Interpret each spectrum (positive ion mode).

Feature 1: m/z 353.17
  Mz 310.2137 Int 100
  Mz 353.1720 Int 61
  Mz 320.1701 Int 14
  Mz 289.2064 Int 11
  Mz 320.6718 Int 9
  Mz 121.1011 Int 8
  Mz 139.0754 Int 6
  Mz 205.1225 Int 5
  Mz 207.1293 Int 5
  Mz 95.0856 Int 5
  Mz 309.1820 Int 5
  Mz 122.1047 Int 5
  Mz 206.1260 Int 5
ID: Small ions: 95.0856 C7H11+. Retention time: 4.7 min.

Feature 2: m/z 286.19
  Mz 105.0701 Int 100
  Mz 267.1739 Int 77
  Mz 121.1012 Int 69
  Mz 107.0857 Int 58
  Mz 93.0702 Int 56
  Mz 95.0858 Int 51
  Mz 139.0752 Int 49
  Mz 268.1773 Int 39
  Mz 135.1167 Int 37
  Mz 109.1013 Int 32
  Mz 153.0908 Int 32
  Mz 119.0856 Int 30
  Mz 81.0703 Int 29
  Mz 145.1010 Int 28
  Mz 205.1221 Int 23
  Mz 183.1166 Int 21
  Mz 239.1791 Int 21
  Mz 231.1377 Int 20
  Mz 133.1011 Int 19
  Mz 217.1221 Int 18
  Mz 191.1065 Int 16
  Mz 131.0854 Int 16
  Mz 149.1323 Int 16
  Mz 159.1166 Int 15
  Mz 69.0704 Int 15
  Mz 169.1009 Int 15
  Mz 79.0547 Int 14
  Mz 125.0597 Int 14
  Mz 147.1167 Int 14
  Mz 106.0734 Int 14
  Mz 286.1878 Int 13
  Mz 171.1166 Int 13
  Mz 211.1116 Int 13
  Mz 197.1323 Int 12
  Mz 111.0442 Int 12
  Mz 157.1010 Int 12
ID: Small ions: 171.1166 C13H15+, 169.1009 C13H13+, 157.1010 C12H13+, 149.1323 C11H17+, 119.0856 C9H11+, 109.1013 C8H13+, 107.0857 C8H11+, 105.0701 C8H9+, 95.0858 C7H11+, 93.0702 C7H9+, 81.0703 C6H9+, 79.0547 C6H7+, 69.0704 C5H9+. Retention time: 4.8 min.

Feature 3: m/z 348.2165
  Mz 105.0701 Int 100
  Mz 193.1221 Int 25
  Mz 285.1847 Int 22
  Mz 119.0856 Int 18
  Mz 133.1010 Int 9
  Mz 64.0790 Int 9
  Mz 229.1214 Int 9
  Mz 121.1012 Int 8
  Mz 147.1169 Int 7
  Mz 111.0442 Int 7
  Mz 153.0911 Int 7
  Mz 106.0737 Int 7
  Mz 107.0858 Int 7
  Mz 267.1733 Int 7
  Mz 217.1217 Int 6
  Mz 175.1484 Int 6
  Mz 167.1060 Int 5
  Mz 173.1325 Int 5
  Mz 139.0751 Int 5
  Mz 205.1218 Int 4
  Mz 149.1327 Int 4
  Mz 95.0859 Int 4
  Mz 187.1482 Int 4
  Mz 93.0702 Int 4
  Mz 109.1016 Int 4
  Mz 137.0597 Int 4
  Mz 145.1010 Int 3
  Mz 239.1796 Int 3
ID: Small ions: 173.1325 C13H17+, 119.0856 C9H11+, 111.0442 C6H7O2+, 107.0858 C8H11+, 105.0701 C8H9+. Retention time: 4.8 min.

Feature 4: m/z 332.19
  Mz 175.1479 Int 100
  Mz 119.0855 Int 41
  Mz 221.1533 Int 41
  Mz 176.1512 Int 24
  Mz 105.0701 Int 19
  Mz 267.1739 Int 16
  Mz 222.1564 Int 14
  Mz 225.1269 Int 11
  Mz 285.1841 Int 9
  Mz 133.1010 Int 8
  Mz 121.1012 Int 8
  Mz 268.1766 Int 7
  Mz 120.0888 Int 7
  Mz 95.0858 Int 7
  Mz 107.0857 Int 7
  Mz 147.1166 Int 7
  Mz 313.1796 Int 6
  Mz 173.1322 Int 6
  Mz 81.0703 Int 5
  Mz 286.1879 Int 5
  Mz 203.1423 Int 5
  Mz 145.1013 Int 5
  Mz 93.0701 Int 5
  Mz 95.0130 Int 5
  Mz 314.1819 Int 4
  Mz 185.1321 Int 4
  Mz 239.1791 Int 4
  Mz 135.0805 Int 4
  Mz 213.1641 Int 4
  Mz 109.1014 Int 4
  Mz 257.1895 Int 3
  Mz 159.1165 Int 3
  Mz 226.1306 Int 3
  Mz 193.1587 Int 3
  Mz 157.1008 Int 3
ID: Small ions: 173.1322 C13H17+, 119.0855 C9H11+, 107.0857 C8H11+, 105.0701 C8H9+, 95.0858 C7H11+, 81.0703 C6H9+. Retention time: 4.8 min.

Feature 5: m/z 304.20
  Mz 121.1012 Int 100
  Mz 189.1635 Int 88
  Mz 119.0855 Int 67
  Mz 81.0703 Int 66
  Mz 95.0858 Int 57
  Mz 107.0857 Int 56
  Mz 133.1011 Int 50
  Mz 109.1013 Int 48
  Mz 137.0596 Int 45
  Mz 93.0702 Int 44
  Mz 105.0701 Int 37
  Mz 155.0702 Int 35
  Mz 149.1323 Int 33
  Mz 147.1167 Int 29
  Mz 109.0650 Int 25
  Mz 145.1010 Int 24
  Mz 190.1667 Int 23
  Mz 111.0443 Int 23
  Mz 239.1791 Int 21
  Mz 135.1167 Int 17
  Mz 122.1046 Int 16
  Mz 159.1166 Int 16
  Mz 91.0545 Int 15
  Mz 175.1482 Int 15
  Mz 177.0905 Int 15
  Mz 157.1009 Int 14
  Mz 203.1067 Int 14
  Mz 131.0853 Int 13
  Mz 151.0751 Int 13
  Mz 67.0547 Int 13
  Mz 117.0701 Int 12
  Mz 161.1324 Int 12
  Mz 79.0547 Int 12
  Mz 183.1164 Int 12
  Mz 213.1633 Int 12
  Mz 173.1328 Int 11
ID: Best ion formula, uncertain: C19H27O3+. The selected precursor is its M+1 isotope peak. (p = 0.72). Retention time: 4.8 min.

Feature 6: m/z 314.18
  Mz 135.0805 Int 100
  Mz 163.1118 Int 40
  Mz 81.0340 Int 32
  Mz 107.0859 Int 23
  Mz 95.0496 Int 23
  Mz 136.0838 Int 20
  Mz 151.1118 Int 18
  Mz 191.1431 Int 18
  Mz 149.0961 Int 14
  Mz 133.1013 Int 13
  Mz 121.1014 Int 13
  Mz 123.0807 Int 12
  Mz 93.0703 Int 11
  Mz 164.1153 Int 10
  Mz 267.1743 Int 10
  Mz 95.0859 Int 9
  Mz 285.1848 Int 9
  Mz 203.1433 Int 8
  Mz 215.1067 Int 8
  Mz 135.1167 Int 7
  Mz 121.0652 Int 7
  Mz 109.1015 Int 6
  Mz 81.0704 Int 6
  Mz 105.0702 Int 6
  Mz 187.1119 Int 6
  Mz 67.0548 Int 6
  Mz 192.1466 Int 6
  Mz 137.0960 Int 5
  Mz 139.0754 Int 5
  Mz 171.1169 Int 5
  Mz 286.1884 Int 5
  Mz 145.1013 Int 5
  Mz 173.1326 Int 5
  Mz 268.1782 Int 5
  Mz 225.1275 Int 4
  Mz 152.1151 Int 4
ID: Small ions: 163.1118 C11H15O+, 151.1118 C10H15O+, 149.0961 C10H13O+, 137.0960 C9H13O+, 135.0805 C9H11O+, 123.0807 C8H11O+, 121.0652 C8H9O+, 109.1015 C8H13+, 107.0859 C8H11+, 105.0702 C8H9+, 95.0859 C7H11+, 95.0496 C6H7O+, 93.0703 C7H9+, 81.0704 C6H9+, 81.0340 C5H5O+. Retention time: 4.8 min.

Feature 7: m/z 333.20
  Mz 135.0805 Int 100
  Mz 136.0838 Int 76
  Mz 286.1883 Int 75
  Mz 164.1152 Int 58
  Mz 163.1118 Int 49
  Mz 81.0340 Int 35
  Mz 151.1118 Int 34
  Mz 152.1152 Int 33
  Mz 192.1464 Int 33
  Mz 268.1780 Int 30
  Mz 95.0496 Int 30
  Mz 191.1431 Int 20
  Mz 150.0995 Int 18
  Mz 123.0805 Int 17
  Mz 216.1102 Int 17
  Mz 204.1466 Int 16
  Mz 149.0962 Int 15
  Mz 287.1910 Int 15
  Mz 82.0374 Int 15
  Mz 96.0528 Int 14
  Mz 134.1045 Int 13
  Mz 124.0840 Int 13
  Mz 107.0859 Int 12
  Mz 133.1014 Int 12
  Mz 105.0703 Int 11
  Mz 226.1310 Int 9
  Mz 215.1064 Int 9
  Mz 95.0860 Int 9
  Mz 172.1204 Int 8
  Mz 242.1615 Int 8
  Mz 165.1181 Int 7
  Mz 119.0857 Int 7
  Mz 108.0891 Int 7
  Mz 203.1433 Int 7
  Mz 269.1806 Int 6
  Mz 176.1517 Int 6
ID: Small ions: 163.1118 C11H15O+, 151.1118 C10H15O+, 149.0962 C10H13O+, 135.0805 C9H11O+, 123.0805 C8H11O+, 119.0857 C9H11+, 107.0859 C8H11+, 105.0703 C8H9+, 95.0860 C7H11+, 95.0496 C6H7O+, 81.0340 C5H5O+. Retention time: 4.8 min.

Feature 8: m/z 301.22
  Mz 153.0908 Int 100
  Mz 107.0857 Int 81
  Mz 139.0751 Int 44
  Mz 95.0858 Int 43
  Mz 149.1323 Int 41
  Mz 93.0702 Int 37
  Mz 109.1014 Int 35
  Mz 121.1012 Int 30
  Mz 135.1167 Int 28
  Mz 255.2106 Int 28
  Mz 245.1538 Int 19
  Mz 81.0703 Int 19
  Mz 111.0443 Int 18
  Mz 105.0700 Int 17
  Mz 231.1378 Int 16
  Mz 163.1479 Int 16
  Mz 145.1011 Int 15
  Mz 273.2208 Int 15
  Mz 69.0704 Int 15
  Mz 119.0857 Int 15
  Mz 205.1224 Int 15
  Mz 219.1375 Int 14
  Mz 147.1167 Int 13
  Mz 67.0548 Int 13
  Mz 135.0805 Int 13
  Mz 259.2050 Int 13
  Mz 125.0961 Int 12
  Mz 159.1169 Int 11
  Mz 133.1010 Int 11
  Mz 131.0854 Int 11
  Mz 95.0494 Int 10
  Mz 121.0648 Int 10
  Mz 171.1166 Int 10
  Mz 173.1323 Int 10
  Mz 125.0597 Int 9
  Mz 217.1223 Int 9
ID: Small ions: 125.0961 C8H13O+, 109.1014 C8H13+, 95.0858 C7H11+, 95.0494 C6H7O+, 93.0702 C7H9+, 81.0703 C6H9+, 69.0704 C5H9+, 67.0548 C5H7+. Retention time: 4.9 min.

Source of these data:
Sample origin: Euphorbiaceae
Acquired on: Q-Exactive Plus
Preparation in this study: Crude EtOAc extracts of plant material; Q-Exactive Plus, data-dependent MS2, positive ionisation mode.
Material: plant crude extract
Extract: ethyl acetate
Method: Q-Exactive Plus, ddMS2, positive mode
Setting: New Caledonia
Project: New Caledonian Euphorbiaceae part1
